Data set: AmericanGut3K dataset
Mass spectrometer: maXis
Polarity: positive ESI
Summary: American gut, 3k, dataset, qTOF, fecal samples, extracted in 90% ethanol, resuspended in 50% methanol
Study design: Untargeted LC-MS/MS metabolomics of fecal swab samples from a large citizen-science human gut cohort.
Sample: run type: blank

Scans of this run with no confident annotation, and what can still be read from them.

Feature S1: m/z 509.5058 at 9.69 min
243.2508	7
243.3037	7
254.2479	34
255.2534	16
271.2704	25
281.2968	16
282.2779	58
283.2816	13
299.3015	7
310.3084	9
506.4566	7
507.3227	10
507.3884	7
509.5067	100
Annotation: Tentative composition C32H65N2O2+. This scan alone may not settle the call.

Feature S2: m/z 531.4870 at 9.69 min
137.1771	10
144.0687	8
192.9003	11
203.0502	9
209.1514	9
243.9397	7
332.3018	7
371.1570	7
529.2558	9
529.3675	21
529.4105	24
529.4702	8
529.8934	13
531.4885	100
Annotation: Tentative composition C32H64N2NaO2+. Another ion of the same compound would help confirm this.

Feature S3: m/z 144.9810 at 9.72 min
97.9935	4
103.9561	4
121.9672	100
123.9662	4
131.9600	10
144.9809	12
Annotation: Likely inorganic or metal-containing ion. (p = 0.80)

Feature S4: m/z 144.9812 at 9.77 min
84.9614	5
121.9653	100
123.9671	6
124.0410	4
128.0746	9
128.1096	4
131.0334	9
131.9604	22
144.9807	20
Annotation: Likely inorganic or metal-containing ion. (p = 0.80)

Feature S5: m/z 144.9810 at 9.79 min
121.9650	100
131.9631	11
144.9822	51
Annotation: Likely inorganic or metal-containing ion. (p = 0.80)

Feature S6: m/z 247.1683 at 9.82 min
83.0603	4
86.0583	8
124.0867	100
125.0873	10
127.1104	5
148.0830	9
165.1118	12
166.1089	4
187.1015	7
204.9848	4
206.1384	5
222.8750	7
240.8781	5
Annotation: Tentative composition C12H19N6+. (p = 0.74).
Peaks:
  m/z 206.1384 C10H16N5+
  m/z 124.0867 C6H10N3+

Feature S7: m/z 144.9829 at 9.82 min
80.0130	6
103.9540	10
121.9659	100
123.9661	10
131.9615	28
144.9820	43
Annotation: Tentative composition C5H2N2NaS+. This scan alone may not settle the call. Much of the strong signal is not assigned to this ion.

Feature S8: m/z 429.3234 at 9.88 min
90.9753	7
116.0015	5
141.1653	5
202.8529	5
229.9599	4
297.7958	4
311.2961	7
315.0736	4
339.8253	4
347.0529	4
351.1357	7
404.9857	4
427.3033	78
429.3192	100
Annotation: Tentative composition C24H45O6+. This scan alone may not settle the call.

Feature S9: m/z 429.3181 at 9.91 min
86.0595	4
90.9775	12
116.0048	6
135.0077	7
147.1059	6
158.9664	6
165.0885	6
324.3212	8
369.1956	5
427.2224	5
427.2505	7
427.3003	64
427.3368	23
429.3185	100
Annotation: Tentative composition C24H45O6+. This scan alone may not settle the call.

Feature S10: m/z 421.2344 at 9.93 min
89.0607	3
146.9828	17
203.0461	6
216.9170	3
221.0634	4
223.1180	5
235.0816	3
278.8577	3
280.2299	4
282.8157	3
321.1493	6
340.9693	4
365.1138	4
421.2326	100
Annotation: [M+Na]+ of C18H39O7P; best candidate, uncertain: Tri(butoxyethyl)phosphate, CCCCOCCOP(=O)(OCCOCCCC)OCCOCCCC.

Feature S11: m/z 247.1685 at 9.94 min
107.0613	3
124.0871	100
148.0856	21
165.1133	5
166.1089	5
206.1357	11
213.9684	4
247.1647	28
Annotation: Tentative composition C16H23O2+. This scan alone may not settle the call. (p = 0.80)

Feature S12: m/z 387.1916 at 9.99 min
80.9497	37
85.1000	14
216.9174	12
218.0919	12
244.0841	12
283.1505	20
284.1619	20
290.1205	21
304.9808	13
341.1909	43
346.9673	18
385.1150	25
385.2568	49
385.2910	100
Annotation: Low-mass fragments fit 85.1000 C6H13+. No confident formula. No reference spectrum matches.

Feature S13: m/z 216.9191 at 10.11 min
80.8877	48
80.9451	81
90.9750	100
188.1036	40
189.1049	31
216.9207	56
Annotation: Likely inorganic or metal-containing ion. This scan alone may not settle the call. (p = 0.72)

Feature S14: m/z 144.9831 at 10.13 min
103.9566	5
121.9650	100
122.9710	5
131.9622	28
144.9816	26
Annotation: Tentative composition C5H2N2NaS+. This scan alone may not settle the call. Much of the strong signal is not assigned to this ion.

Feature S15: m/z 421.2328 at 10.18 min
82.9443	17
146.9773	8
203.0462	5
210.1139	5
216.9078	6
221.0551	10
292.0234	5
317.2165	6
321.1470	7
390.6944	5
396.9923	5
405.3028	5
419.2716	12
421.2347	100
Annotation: Tentative composition C18H39NaO7P+.

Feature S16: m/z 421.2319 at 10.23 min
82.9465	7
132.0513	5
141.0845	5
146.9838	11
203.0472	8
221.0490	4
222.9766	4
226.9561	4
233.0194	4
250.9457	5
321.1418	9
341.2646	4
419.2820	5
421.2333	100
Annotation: [M+Na]+ of C18H39O7P; best candidate, uncertain: Tri(butoxyethyl)phosphate, CCCCOCCOP(=O)(OCCOCCCC)OCCOCCCC.

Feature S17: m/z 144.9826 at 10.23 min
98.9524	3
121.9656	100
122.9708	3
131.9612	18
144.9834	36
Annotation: Likely inorganic or metal-containing ion. (p = 0.80)

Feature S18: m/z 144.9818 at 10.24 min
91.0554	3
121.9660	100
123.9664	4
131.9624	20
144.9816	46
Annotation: Likely inorganic or metal-containing ion. (p = 0.80)

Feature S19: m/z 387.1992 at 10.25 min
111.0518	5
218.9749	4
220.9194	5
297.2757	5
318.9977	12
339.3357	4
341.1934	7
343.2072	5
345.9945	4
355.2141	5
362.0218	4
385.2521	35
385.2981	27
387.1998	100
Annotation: Neutral losses: CO2 to 343.2072, CH2O2 to 341.1934. No confident formula. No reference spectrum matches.

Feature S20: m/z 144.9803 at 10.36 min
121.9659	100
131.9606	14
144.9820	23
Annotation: Likely inorganic or metal-containing ion. (p = 0.80)

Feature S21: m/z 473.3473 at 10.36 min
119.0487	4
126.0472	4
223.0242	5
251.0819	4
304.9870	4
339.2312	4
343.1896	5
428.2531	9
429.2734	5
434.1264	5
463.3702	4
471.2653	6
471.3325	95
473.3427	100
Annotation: Tentative composition C26H49O7+.

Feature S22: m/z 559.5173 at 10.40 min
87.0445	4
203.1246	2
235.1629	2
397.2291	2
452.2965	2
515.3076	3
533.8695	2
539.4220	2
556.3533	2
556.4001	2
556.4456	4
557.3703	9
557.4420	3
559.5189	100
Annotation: Tentative composition C34H68N2NaO2+. Another ion of the same compound would help confirm this.

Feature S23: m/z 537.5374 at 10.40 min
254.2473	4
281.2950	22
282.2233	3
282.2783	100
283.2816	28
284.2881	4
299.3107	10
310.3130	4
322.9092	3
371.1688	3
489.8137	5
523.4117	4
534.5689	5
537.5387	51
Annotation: Formula candidates: C34H69N2O2+ (score 0.12, explains 32%). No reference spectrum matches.

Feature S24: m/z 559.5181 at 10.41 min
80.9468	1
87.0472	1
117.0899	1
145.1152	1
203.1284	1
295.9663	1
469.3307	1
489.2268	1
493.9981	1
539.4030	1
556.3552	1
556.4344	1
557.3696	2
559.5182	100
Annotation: Tentative composition C34H68N2NaO2+. Another ion of the same compound would help confirm this.

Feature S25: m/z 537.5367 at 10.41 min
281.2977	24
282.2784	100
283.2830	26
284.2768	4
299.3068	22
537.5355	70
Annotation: Tentatively N-[2-(hexadecanoylamino)ethyl]hexadecanamide, CCCCCCCCCCCCCCCC(=O)NCCNC(=O)CCCCCCCCCCCCCCC or a related isomer (C34H68N2O2, [M+H]+). Likely class: Fatty Acyls. This scan alone may not settle the call. (p = 0.59).
Peaks:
  m/z 537.5355 C34H69N2O2+ precursor
  m/z 299.3068 C18H39N2O+
  m/z 282.2784 C18H36NO+
Structure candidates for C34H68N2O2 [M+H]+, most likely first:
  N-[2-(hexadecanoylamino)ethyl]hexadecanamide, CCCCCCCCCCCCCCCC(=O)NCCNC(=O)CCCCCCCCCCCCCCC (0.59)
  none of these (0.41)

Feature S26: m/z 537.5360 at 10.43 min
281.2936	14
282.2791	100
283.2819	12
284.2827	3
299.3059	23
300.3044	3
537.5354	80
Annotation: Tentatively N-[2-(hexadecanoylamino)ethyl]hexadecanamide, CCCCCCCCCCCCCCCC(=O)NCCNC(=O)CCCCCCCCCCCCCCC or a related isomer (C34H68N2O2, [M+H]+). Likely class: Fatty Acyls. (p = 0.67).
Peaks:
  m/z 537.5354 C34H69N2O2+ precursor
  m/z 299.3059 C18H39N2O+
  m/z 282.2791 C18H36NO+
  m/z 281.2936 C18H37N2+
Structure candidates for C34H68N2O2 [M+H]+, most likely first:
  N-[2-(hexadecanoylamino)ethyl]hexadecanamide, CCCCCCCCCCCCCCCC(=O)NCCNC(=O)CCCCCCCCCCCCCCC (0.67)
  none of these (0.33)

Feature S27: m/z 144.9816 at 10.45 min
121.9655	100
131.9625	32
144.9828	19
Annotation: Likely inorganic or metal-containing ion. (p = 0.80)
